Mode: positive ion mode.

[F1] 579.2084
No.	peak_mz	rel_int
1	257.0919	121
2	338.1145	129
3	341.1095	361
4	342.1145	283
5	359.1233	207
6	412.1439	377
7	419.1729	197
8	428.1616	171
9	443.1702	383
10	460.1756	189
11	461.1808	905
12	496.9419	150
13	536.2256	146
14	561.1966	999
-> Candidate ion formulas, none certain: C32H32N2NaO7+, score 0.34; C29H31N4O9+, score 0.09. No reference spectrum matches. Retention time: 0.4 min.

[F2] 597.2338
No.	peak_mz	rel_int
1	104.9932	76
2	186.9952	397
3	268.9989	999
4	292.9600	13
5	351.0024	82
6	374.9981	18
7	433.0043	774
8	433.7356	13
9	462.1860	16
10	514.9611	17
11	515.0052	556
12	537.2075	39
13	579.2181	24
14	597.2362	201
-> Ion formula probably C33H33N4O7+. Another ion of the same compound would help confirm this. Some main peaks are unassigned, so the spectrum may be mixed. Retention time: 0.4 min.

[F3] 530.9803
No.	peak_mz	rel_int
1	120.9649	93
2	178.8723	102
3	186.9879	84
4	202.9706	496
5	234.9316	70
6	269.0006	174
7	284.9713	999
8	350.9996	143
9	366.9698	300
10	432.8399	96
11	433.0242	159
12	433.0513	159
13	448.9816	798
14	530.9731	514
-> Reads as inorganic or metal-containing ion. Retention time: 0.5 min.

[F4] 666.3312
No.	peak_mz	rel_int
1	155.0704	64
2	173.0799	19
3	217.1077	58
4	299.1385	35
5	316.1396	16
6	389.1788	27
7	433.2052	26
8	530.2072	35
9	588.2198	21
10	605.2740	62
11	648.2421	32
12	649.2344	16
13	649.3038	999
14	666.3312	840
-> C30H52NO15+; most likely C30H48O15 as [M+NH4]+. No structure assigned. Likely class: Carboxylic acids and derivatives. Retention time: 0.5 min.
Chance of each structure for C30H48O15 [M+NH4]+: O=C1CCCCC(=O)OCCOCCOC(=O)CCCCC(=O)OCCOCCOC(=O)CCCCC(=O)OCCOCCO1 (in silico): 20% | none of these: 80%
Assigned peaks: m/z 155.0704 C8H11O3+ | m/z 217.1077 C10H17O5+ | m/z 649.3038 C30H49O15+ loss of NH3 | m/z 666.3312 C30H52NO15+ precursor

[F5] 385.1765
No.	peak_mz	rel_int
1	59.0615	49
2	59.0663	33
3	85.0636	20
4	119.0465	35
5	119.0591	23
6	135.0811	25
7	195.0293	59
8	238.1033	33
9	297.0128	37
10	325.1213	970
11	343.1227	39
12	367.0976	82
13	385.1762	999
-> Ion formula probably C21H30KO4+. Another ion of the same compound would help confirm this. Retention time: 0.5 min.
Assigned peaks: m/z 325.1213 C18H22KO3+ loss of C3H8O | m/z 385.1762 C21H30KO4+ precursor

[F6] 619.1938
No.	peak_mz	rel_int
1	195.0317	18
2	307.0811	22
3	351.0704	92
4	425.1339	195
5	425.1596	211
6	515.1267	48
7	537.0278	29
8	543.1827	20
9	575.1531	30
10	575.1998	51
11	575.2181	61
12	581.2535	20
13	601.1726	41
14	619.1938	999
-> Ion formula probably C33H32KN4O6+. Another ion of the same compound would help confirm this. Retention time: 0.5 min.

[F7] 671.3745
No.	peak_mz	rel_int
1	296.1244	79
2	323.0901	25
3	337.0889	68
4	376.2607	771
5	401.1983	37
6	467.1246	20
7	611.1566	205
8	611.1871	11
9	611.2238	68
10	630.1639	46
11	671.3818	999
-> Ion formula probably C36H56NaO10+. Retention time: 0.6 min.
Assigned peaks: m/z 337.0889 C14H18NaO8+ | m/z 401.1983 C23H29O6+ | m/z 671.3818 C36H56NaO10+ precursor

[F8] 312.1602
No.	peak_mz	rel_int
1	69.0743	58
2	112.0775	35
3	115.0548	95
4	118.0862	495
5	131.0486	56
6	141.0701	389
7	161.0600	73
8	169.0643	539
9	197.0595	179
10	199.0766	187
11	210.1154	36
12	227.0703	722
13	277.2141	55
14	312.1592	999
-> [M+H]+ of C19H21NO3, probably Piperettine, O=C(C=CC=CC=Cc1ccc2c(c1)OCO2)N1CCCCC1. Likely class: Benzodioxoles. Retention time: 0.7 min.
Chance of each structure for C19H21NO3 [M+H]+: Piperettine, O=C(C=CC=CC=Cc1ccc2c(c1)OCO2)N1CCCCC1: 71% | none of these: 29%
Assigned peaks: m/z 115.0548 C9H7+ | m/z 118.0862 C5H12NO2+ | m/z 131.0486 C9H7O+ | m/z 141.0701 C11H9+ | m/z 161.0600 C10H9O2+ | m/z 169.0643 C12H9O+ | m/z 197.0595 C13H9O2+ | m/z 199.0766 C13H11O2+ from *C=CC=CC=Cc1ccc2c(c1)OCO2 | m/z 227.0703 C14H11O3+ from *C(=O)C=CC=CC=Cc1ccc2c(c1)OCO2 | m/z 312.1592 C19H22NO3+ precursor

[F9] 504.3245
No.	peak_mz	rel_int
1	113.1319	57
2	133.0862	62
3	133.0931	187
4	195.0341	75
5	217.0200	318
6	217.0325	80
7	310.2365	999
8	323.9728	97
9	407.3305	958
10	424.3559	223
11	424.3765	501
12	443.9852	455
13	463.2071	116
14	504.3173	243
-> By mass alone: 133.0862 C6H13O3+, 113.1319 C8H17+. Formula: undetermined. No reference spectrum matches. Retention time: 1.0 min.

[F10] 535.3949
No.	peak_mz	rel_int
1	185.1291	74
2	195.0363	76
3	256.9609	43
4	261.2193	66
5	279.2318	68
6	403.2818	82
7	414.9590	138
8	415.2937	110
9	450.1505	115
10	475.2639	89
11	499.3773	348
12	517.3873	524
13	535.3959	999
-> Ion formula probably C30H56NaO6+. Retention time: 1.0 min.
Assigned peaks: m/z 261.2193 C16H30NaO+ | m/z 279.2318 C18H31O2+ | m/z 403.2818 C23H40NaO4+ | m/z 517.3873 C30H54NaO5+ loss of H2O | m/z 535.3959 C30H56NaO6+ precursor

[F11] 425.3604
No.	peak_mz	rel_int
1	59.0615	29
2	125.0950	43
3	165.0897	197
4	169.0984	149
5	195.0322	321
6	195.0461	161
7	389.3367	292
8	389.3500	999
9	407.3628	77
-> Ion formula probably C26H49O4+. This scan alone may not settle the call. Retention time: 1.1 min.

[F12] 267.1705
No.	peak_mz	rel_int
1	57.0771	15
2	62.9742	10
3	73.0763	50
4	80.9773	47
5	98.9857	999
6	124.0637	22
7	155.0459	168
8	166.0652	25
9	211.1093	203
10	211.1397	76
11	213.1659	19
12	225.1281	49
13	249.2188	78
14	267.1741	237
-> Losses from the precursor: C4H8 to 211.1093. By mass alone: 73.0763 C3H9N2+. Formula: undetermined. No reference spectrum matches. Retention time: 1.1 min.

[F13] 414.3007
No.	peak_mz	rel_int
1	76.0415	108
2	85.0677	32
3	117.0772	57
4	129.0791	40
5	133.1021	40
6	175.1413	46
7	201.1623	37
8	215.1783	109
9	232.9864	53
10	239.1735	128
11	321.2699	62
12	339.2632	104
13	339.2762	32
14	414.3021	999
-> Ion formula probably C26H40NO3+. Retention time: 1.3 min.

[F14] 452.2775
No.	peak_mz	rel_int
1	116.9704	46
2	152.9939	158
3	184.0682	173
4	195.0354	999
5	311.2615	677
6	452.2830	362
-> Ion formula probably C21H43NO7P+. Likely class: Glycerophospholipids. This scan alone may not settle the call. Retention time: 1.3 min.
Assigned peaks: m/z 152.9939 C3H6O5P+ | m/z 452.2830 C21H43NO7P+ precursor

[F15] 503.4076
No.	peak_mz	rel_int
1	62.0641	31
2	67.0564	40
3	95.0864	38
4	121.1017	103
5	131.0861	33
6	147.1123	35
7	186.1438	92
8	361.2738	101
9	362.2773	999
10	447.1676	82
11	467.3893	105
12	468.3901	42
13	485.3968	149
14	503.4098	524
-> Losses from the precursor: H2O to 485.3968, 2 H2O to 467.3893. By mass alone: 121.1017 C9H13+. Formula: undetermined. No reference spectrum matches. Retention time: 1.3 min.

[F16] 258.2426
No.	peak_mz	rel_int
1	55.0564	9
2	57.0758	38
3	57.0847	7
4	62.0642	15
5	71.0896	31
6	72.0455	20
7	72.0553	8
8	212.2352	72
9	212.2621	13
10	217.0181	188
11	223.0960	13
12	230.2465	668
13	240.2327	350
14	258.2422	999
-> Ion formula C15H32NO2+; adduct and structure open. This scan alone may not settle the call. Retention time: 1.3 min.

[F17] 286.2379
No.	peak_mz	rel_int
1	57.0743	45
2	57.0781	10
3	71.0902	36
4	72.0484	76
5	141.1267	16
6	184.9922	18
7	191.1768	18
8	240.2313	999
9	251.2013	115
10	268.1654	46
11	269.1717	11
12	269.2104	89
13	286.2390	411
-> C16H32NO3+; most likely C16H31NO3 as [M+H]+. No structure assigned. Retention time: 1.5 min.
Chance of each structure for C16H31NO3 [M+H]+: CCCCCCCCCCCN1CC(O)CC1C(=O)O: 42% | 5-oxo-5-(undecylamino)pentanoic acid, CCCCCCCCCCCNC(=O)CCCC(=O)O: 5% | 14-(dimethylamino)-14-oxotetradecanoic acid, CN(C)C(=O)CCCCCCCCCCCCC(=O)O: 5% | none of these: 48%
Assigned peaks: m/z 240.2313 C15H30NO+ loss of CH2O2 | m/z 251.2013 C16H27O2+ loss of H2O + NH3 | m/z 269.2104 C16H29O3+ loss of NH3 | m/z 286.2390 C16H32NO3+ precursor

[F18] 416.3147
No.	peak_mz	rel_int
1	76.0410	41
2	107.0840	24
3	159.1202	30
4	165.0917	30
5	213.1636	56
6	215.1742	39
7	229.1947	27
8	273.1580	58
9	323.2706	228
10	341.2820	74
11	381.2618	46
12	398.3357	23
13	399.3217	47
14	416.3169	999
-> Ion formula C26H42NO3+; adduct and structure open. Retention time: 1.5 min.

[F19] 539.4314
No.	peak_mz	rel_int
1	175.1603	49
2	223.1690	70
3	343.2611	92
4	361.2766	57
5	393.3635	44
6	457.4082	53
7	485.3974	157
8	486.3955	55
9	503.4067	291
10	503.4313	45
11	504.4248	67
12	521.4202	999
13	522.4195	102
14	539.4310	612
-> Ion formula probably C32H59O6+. This scan alone may not settle the call. Retention time: 1.5 min.
Chance of each structure for C32H58O6 [M+H]+: 13,20-dioxodotriacontanedioic acid, O=C(O)CCCCCCCCCCCC(=O)CCCCCCC(=O)CCCCCCCCCCCC(=O)O: 10% | none of these: 90%
Assigned peaks: m/z 223.1690 C14H23O2+ | m/z 485.3974 C32H53O3+ loss of 3 H2O | m/z 521.4202 C32H57O5+ loss of H2O | m/z 539.4310 C32H59O6+ precursor

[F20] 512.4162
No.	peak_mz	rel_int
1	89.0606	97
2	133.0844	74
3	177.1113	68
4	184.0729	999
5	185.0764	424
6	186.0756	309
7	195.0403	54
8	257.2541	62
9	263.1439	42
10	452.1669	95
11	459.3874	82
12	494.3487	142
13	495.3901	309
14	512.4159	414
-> Losses from the precursor: NH3 to 495.3901. By mass alone: 89.0606 C4H9O2+. Formula: undetermined. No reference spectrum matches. Retention time: 1.7 min.

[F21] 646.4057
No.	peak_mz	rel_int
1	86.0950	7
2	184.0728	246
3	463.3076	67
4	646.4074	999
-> Tentatively the lipid PS O-27:3 (C33H60NO9P, [M+H]+). Retention time: 1.9 min.
Assigned peaks: m/z 184.0728 C5H15NO4P+ | m/z 463.3076 C27H43O6+ | m/z 646.4074 C33H61NO9P+ precursor

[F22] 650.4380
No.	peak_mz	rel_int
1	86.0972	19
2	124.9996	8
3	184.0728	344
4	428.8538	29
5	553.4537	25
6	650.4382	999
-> Likely the lipid PC 25:1;O (C33H64NO9P, [M+H]+). Retention time: 2.1 min.
Assigned peaks: m/z 86.0972 C5H12N+ | m/z 184.0728 C5H15NO4P+ | m/z 650.4382 C33H65NO9P+ precursor

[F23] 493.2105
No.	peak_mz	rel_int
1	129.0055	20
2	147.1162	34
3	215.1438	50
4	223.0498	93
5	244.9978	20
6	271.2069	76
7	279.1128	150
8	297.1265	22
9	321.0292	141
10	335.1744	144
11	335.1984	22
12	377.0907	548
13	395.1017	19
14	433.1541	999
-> Candidate ion formulas, none certain: C31H29N2O4+, score 0.19. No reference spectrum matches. Retention time: 2.1 min.

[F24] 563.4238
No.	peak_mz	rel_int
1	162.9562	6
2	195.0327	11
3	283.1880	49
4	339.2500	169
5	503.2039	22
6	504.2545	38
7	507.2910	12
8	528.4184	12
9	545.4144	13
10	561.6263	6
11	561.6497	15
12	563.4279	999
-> Candidate ion formulas, none certain: C29H59N2O8+, score 0.19. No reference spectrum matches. Retention time: 2.1 min.

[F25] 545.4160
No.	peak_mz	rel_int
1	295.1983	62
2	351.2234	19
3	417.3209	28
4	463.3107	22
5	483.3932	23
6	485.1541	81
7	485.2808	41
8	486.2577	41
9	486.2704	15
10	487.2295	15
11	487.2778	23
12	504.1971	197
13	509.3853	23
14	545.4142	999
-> Ion formula probably C32H58NaO5+. Another ion of the same compound would help confirm this. Retention time: 2.2 min.

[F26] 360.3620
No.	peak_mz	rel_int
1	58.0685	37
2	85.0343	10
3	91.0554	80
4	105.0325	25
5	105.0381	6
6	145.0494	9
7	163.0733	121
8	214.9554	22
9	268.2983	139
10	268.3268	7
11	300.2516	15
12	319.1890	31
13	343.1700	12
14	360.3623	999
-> Ion formula C25H46N+; adduct and structure open. This scan alone may not settle the call. Retention time: 2.3 min.

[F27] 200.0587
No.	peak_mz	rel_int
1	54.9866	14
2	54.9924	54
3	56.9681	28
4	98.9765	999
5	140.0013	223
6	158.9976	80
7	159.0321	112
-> Likely calcium adduct ion: CaC7H14NO3+. Retention time: 2.3 min.

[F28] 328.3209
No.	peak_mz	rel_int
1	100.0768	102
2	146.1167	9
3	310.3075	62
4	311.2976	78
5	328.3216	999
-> Ion formula C20H42NO2+; adduct and structure open. Retention time: 2.3 min.

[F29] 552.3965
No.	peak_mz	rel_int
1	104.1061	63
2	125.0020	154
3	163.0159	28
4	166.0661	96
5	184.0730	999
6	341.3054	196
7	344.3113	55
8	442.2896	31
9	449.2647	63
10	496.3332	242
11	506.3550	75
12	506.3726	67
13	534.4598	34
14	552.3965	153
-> Tentatively the lipid LPC 20:0 or its isomer PC O-20:0 (C28H58NO7P, [M+H]+). Retention time: 2.3 min.
Assigned peaks: m/z 104.1061 C5H14NO+ | m/z 166.0661 C12H8N+ | m/z 184.0730 C5H15NO4P+ | m/z 341.3054 C21H41O3+ | m/z 552.3965 C28H59NO7P+ precursor

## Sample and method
Species named by the depositors: Homo sapiens/Rattus norvegicus
Method: QTOF positive mode
Study: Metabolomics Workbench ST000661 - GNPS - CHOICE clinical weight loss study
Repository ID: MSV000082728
